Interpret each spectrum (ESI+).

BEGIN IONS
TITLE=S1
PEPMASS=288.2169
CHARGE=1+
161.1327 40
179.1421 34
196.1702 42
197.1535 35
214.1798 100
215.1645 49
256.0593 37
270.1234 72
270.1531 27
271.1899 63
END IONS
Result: Composition C15H30NO4+; not identified further. This scan alone may not settle the call. It comes off at 352 s.

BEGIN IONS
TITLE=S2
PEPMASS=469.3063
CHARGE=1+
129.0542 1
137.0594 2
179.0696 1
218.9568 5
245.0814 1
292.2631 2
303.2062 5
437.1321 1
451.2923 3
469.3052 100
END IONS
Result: Small ions: 137.0594 C8H9O2+, 129.0542 C6H9O3+. Formula: undetermined. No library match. It comes off at 354 s.

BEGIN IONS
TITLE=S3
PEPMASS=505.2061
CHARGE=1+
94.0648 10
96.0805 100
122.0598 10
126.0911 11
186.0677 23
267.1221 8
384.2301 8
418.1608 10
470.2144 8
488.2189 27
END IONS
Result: Small ions: 126.0911 C7H12NO+, 122.0598 C7H8NO+, 96.0805 C6H10N+, 94.0648 C6H8N+. Formula: undetermined. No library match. It comes off at 356 s.

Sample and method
Source given for the study: environmental samples
Acquired on: LTQ Orbitrap Elite
Preparation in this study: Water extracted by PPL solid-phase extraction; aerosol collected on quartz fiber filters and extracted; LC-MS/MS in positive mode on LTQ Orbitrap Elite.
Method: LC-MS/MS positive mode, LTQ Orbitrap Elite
Setting: pier ocean water
Extract: PPL solid-phase extraction
Material: seawater or river water
Latitude and longitude as deposited: 32.87 N, 117.26 W
Data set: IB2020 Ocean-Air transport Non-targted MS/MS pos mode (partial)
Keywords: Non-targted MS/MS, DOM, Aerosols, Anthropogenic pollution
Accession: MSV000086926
